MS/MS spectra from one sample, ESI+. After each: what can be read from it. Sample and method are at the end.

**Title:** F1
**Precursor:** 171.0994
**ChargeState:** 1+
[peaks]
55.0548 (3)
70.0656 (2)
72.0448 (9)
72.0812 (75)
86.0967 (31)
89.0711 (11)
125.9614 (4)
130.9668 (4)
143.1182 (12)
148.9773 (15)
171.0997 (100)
No formula scored well. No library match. Eluted at 82 s.

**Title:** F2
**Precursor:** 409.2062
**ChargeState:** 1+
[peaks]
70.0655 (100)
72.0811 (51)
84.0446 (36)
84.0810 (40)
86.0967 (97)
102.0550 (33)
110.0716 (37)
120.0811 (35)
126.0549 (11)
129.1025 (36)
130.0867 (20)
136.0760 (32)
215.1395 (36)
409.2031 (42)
Fragments with one fitting formula: 86.0967 C5H12N+, 72.0811 C4H10N+, 70.0655 C4H8N+. No formula scored well. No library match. Eluted at 84 s.

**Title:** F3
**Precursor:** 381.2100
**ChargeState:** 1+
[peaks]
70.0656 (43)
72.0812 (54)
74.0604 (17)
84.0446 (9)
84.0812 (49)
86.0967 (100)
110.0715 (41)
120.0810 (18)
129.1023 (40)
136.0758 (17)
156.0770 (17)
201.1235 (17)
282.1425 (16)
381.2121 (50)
Ion C16H30N4NaO5+, likely [M+Na]+ of C16H30N4O5; structure open. This ion alone may not settle the call. Eluted at 80 s.

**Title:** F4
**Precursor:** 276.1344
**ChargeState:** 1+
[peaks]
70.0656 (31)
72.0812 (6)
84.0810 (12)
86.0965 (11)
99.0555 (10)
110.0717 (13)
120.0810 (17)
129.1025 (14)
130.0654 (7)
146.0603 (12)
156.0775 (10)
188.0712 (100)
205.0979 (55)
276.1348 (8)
[M+H]+ of C14H17N3O3; probably Alanyl-tryptophan, CC(N)C(=O)NC(Cc1c[nH]c2ccccc12)C(=O)O or a near isomer. Eluted at 81 s.
Possible structures for C14H17N3O3 [M+H]+ (probability): Alanyl-tryptophan, CC(N)C(=O)NC(Cc1c[nH]c2ccccc12)C(=O)O: 0.71; none of these: 0.29

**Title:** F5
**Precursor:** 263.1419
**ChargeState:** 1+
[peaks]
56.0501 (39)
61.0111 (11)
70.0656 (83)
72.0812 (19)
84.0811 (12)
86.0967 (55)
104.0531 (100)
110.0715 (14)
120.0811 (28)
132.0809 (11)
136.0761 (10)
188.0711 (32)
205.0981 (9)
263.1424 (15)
Ion C11H23N2O3S+, likely [M+H]+ of C11H22N2O3S; structure open. This scan alone may not settle the call. Eluted at 82 s.
Possible structures for C11H22N2O3S [M+H]+ (probability): methionylisoleucine, CCC(C)C(NC(=O)C(N)CCSC)C(=O)O: 0.30; Met-Leu, CSCCC(N)C(=O)NC(CC(C)C)C(=O)O: 0.13; none of these: 0.57

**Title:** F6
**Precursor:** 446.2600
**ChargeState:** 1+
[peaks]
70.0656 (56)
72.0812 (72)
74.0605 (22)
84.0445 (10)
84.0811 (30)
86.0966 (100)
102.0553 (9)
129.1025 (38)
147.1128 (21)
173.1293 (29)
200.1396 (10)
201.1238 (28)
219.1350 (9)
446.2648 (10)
Ion C19H36N5O7+, likely [M+H]+ of C19H35N5O7; structure open. This scan alone may not settle the call. Eluted at 89 s.
Possible structures for C19H35N5O7 [M+H]+ (probability): CC(C)CC(NC(=O)C(CO)NC(=O)C(CCC(N)=O)NC(=O)C(N)C(C)C)C(=O)O (in silico): 0.08; CCC(C)C(NC(=O)C(CO)NC(=O)C(CCC(N)=O)NC(=O)C(N)C(C)C)C(=O)O (in silico): 0.04; none of these: 0.88

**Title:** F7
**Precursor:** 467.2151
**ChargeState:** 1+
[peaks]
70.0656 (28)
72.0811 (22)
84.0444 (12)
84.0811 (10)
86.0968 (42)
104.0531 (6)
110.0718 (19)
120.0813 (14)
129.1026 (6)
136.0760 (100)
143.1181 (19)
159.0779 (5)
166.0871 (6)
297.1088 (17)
Best ion formula, uncertain: C21H31N4O8+. Eluted at 82 s.

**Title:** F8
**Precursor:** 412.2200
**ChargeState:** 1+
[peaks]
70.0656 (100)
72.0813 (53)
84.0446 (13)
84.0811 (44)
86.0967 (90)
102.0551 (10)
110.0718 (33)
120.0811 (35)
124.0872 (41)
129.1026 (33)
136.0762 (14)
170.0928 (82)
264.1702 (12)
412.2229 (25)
Best ion formula, uncertain: C18H30N5O6+. This ion alone may not settle the call. Eluted at 80 s.

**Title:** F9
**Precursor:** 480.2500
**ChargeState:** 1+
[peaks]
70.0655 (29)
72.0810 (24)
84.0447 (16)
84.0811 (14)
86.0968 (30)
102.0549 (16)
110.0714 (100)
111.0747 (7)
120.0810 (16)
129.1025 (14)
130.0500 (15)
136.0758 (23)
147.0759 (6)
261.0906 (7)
Fragments with one fitting formula: 110.0714 C5H8N3+, 86.0968 C5H12N+, 70.0655 C4H8N+. Ranked ion formulas (unconfirmed): C27H34N3O5+ (96% of fragment height). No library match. Eluted at 86 s.

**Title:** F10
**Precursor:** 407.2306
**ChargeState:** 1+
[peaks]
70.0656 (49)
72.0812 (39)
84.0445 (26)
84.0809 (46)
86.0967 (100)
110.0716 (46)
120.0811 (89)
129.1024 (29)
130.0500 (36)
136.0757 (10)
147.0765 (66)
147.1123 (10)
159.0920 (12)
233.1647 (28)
[M+H]+ of C20H30N4O5; a weak lead is Leu-Phe-Gln, CC(C)CC(N)C(=O)NC(Cc1ccccc1)C(=O)NC(CCC(N)=O)C(=O)O or something close to it. Eluted at 85 s.
Possible structures for C20H30N4O5 [M+H]+ (probability): Leu-Phe-Gln, CC(C)CC(N)C(=O)NC(Cc1ccccc1)C(=O)NC(CCC(N)=O)C(=O)O: 0.21; Ile-Phe-Gln, CCC(C)C(N)C(=O)NC(Cc1ccccc1)C(=O)NC(CCC(N)=O)C(=O)O: 0.18; none of these: 0.61

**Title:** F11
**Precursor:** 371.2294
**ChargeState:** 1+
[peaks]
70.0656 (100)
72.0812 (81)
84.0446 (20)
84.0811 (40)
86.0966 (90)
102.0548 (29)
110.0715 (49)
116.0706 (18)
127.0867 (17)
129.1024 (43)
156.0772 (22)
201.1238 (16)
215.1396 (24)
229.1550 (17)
Ion C17H31N4O5+, likely [M+H]+ of C17H30N4O5; structure open. This scan alone may not settle the call. Eluted at 80 s.

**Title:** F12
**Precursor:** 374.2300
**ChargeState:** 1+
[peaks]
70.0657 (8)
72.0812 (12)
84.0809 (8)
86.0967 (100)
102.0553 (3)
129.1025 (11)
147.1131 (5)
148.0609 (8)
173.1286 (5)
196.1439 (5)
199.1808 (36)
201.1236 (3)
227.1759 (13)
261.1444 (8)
[M+H]+ of C17H31N3O6; a weak lead is Ile-Ile-Glu, CCC(C)C(N)C(=O)NC(C(=O)NC(CCC(=O)O)C(=O)O)C(C)CC or something close to it. Eluted at 89 s.
Possible structures for C17H31N3O6 [M+H]+ (probability): Ile-Ile-Glu, CCC(C)C(N)C(=O)NC(C(=O)NC(CCC(=O)O)C(=O)O)C(C)CC: 0.16; Leu-Leu-Glu, CC(C)CC(N)C(=O)NC(CC(C)C)C(=O)NC(CCC(=O)O)C(=O)O: 0.10; Ile-Leu-Glu, CCC(C)C(N)C(=O)NC(CC(C)C)C(=O)NC(CCC(=O)O)C(=O)O: 0.07; Leu-Ile-Glu, CCC(C)C(NC(=O)C(N)CC(C)C)C(=O)NC(CCC(=O)O)C(=O)O: 0.05; none of these: 0.62

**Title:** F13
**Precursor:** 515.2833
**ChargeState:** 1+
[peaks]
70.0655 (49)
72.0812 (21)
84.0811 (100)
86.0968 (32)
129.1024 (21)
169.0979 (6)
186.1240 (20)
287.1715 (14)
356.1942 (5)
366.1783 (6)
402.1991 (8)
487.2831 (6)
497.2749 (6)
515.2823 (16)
Best ion formula, uncertain: C22H39N6O8+. This ion alone may not settle the call. Eluted at 89 s.

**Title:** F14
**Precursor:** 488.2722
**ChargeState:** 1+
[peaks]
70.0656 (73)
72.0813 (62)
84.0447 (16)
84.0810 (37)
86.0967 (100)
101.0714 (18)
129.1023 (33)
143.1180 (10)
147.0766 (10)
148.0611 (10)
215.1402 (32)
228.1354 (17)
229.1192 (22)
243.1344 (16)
Best ion formula, uncertain: C21H38N5O8+. Eluted at 83 s.

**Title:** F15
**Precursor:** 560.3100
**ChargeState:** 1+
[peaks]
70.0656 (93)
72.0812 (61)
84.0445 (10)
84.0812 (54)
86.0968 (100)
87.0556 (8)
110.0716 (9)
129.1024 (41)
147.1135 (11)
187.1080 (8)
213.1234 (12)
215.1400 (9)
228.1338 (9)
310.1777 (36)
Fragments with one fitting formula: 86.0968 C5H12N+, 72.0812 C4H10N+, 70.0656 C4H8N+. No formula scored well. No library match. Eluted at 84 s.

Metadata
Organism or sample type: Mus musculus
Acquired on: Q Exactive
Sample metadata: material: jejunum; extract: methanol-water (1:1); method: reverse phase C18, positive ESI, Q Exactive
Data set: ABX 3D Mouse Plates 1-16
Repository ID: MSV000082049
